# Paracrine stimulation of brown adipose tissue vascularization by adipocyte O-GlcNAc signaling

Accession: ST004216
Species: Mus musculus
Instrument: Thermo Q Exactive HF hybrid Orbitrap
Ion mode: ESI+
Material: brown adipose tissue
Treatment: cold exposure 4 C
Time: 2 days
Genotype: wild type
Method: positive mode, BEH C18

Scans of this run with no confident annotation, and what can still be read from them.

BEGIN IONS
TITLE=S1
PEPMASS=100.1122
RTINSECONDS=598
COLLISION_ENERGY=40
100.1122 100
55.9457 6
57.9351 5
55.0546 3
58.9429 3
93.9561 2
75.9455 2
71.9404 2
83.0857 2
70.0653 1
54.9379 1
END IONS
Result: Ion C6H14N+, likely [M+H]+ of C6H13N; structure open.

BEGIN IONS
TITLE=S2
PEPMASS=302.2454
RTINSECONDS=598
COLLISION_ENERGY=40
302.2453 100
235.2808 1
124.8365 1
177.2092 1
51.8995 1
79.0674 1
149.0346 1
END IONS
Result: The ion is C18H33NNaO+. Another ion of the same compound would help confirm this.

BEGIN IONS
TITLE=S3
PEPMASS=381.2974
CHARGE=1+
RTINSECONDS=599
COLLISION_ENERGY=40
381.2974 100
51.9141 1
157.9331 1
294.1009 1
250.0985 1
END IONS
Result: The ion is C21H42NaO4+. Another ion of the same compound would help confirm this.

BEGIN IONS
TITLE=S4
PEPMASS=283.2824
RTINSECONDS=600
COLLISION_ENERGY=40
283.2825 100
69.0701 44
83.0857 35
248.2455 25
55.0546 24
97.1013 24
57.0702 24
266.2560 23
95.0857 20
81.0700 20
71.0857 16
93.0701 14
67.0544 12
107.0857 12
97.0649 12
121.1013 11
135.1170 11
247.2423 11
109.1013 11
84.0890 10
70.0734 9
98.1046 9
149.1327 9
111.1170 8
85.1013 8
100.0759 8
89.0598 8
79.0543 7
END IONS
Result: Neutral losses: NH3 to 266.2560, H2O + NH3 to 248.2455.

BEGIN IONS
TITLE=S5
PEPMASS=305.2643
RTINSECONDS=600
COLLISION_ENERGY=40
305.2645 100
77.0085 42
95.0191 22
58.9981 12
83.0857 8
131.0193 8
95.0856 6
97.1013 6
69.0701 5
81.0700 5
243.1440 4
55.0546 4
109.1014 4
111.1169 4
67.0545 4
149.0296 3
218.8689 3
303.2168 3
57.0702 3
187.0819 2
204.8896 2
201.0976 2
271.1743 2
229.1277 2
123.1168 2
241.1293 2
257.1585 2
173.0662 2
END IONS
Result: No annotation.

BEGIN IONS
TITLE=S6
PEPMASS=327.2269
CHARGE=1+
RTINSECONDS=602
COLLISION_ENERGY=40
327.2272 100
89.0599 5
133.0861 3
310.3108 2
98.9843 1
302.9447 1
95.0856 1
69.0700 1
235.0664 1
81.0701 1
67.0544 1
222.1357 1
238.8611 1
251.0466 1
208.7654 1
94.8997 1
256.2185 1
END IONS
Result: Unassigned.

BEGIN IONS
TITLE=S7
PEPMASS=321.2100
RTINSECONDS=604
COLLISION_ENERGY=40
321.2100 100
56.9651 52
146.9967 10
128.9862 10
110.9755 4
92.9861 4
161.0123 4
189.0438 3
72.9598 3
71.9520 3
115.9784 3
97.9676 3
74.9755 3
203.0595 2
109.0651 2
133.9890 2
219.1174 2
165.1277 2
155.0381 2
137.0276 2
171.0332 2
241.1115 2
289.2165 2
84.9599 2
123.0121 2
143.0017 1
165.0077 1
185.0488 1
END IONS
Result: Likely calcium adduct ion: CaC18H33O2+.

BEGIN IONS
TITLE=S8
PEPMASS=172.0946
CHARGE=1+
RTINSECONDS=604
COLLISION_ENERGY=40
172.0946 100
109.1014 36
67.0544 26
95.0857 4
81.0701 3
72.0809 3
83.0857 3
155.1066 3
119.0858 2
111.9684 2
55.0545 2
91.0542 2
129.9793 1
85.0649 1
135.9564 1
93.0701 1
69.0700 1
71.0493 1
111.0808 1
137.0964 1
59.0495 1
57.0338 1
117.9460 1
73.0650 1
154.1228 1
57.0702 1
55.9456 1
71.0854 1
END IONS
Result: No confident match or formula.

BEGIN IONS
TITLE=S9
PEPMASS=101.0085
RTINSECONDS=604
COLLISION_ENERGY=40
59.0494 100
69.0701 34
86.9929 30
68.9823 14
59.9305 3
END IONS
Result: Unknown. The spectrum may be mixed.

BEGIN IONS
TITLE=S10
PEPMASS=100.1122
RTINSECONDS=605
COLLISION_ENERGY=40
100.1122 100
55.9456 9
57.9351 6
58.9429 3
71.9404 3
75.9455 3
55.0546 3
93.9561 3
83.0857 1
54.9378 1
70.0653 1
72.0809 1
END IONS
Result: The ion is C6H14N+.

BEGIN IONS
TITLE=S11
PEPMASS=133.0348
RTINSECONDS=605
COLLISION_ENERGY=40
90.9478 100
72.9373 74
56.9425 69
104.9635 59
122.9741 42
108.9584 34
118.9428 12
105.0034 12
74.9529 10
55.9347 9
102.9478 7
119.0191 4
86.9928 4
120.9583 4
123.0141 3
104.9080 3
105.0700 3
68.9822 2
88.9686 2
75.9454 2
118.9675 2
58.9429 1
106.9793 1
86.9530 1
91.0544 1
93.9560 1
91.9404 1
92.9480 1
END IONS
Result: Likely inorganic or metal-containing ion. A better scan would help confirm this. The spectrum may be mixed.

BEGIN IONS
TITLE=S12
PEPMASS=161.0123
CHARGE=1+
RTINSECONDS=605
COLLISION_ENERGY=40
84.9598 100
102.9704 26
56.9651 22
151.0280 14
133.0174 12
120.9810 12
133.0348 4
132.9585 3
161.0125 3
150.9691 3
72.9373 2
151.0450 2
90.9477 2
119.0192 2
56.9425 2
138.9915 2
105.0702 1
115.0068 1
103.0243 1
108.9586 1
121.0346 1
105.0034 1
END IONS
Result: Likely calcium adduct ion: CaC4H9O4+.

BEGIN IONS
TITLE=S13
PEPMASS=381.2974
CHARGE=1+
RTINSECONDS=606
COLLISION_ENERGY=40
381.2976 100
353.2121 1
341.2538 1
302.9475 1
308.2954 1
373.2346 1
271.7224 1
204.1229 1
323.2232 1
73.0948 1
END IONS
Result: The ion is C21H42NaO4+. Another ion of the same compound would help confirm this.

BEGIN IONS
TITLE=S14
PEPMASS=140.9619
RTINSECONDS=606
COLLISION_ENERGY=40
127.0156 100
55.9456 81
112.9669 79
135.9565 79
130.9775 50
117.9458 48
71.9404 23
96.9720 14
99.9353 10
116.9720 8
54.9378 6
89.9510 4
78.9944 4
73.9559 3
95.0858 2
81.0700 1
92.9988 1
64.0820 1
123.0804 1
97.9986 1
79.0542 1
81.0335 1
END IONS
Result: Likely inorganic or metal-containing ion.

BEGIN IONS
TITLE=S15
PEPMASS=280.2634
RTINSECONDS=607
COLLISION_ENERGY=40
280.2635 100 C18H34NO+ precursor
263.2370 88 C18H31O+
95.0857 66 C7H11+
81.0700 64 C6H9+
245.2265 53 C18H29+
252.0739 53
224.0791 52
150.0269 47
149.0235 46
69.0701 41 C5H9+
168.0892 40
83.0856 38 C6H11+
67.0545 36 C5H7+
109.1014 34 C8H13+
196.0841 31
97.1014 27 C7H13+
55.0546 26 C4H7+
123.1170 22 C9H15+
121.1014 18 C9H13+
93.0700 17 C7H9+
167.0858 15
133.1015 15 C10H13+
179.0808 15
57.0702 15 C4H9+
149.1327 14 C11H17+
135.1170 13 C10H15+
147.1168 12 C11H15+
234.0630 12
END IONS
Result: The ion is C18H34NO+. Likely class: Fatty Acyls.
